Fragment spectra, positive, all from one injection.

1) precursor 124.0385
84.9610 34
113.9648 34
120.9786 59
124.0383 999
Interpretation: Ion formula probably C6H6NO2+. A better scan would help confirm this. RT 320 s.

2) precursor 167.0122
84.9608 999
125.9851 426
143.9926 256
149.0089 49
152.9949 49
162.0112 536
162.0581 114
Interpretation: Likely inorganic or metal-containing ion. RT 347 s.

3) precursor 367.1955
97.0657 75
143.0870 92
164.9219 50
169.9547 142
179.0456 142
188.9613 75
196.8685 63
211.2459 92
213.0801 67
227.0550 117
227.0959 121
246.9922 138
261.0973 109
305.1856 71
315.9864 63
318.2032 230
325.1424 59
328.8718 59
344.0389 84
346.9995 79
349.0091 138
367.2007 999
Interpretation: Fragments with one fitting formula: 143.0870 C11H11+, 97.0657 C6H9O+. RT 390 s.

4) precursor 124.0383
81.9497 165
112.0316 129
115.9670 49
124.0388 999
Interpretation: Ion formula probably C6H6NO2+. A better scan would help confirm this. RT 392 s.

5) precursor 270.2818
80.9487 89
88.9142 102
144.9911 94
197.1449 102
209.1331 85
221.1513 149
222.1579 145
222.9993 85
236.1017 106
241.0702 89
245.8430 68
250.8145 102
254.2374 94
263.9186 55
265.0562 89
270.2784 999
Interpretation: Ion formula probably C17H36NO+. A better scan would help confirm this. RT 437 s.

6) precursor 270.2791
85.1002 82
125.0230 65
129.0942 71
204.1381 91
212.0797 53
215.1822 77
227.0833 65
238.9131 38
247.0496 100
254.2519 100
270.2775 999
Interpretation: Ion formula probably C17H36NO+. A better scan would help confirm this. RT 439 s.

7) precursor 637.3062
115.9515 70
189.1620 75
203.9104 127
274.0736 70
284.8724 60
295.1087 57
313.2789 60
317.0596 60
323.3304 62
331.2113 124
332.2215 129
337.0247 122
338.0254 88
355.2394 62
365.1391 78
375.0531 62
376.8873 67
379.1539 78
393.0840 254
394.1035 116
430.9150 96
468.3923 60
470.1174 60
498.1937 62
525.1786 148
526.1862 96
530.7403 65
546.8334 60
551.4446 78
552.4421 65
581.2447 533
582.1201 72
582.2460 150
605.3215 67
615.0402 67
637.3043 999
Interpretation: Mass differences fit C4H8 to 581.2447. RT 440 s.

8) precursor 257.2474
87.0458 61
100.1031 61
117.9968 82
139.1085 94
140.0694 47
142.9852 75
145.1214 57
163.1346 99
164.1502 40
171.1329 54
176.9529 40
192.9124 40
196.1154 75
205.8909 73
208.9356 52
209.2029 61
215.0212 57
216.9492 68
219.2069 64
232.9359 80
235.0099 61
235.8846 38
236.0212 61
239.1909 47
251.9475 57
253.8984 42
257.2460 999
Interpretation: Ion formula probably C16H33O2+. A better scan would help confirm this. RT 441 s.

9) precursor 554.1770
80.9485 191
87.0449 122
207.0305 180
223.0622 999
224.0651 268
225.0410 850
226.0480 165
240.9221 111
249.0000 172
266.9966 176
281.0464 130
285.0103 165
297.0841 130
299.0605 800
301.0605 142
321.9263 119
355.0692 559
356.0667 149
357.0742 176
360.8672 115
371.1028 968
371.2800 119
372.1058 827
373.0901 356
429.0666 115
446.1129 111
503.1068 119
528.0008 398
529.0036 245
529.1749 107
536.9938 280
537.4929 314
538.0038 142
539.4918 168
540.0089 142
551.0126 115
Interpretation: Likely siloxane background ion. A better scan would help confirm this. RT 455 s.

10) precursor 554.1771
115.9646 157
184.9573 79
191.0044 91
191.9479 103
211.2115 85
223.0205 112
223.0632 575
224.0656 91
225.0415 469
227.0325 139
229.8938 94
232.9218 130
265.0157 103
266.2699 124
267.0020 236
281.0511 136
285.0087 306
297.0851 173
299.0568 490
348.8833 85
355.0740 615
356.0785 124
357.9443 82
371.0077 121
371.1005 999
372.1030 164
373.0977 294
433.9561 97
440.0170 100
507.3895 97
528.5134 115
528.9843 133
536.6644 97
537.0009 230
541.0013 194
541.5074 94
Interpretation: Likely siloxane background ion. A better scan would help confirm this. RT 456 s.

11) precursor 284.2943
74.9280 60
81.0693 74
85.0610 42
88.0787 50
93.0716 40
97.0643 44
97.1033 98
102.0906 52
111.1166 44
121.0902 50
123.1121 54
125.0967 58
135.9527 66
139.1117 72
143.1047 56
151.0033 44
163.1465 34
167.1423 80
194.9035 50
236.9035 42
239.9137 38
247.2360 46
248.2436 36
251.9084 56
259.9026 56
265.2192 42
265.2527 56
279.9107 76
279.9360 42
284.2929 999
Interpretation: Ion formula probably C18H38NO+. RT 457 s.

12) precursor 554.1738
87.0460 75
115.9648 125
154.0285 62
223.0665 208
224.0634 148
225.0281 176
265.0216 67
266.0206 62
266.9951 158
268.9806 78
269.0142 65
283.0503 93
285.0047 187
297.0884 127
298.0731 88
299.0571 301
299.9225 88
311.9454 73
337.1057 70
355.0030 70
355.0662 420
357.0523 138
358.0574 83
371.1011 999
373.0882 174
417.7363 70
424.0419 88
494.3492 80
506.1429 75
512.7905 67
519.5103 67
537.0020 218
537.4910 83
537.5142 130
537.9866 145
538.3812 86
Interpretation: Likely siloxane background ion. A better scan would help confirm this. RT 457 s.

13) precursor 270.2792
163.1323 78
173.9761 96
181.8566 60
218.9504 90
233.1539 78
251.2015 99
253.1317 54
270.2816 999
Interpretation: Ion formula probably C17H36NO+. A better scan would help confirm this. RT 511 s.

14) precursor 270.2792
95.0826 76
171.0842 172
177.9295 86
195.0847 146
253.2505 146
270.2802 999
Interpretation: The ion is C17H36NO+. RT 512 s.

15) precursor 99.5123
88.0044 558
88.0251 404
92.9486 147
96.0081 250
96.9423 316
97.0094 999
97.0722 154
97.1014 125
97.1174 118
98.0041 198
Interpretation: Unassigned. RT 518 s.

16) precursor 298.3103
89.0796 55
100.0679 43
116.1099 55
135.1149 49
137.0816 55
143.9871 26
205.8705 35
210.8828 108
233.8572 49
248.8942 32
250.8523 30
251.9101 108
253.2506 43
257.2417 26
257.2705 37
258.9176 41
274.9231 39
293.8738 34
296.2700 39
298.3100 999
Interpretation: Ion formula probably C19H40NO+. RT 521 s.

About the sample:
Organism or sample type: Mus musculus
MS platform: maXis
Material: fluid
Treatment: saline, no Streptococcus
Title: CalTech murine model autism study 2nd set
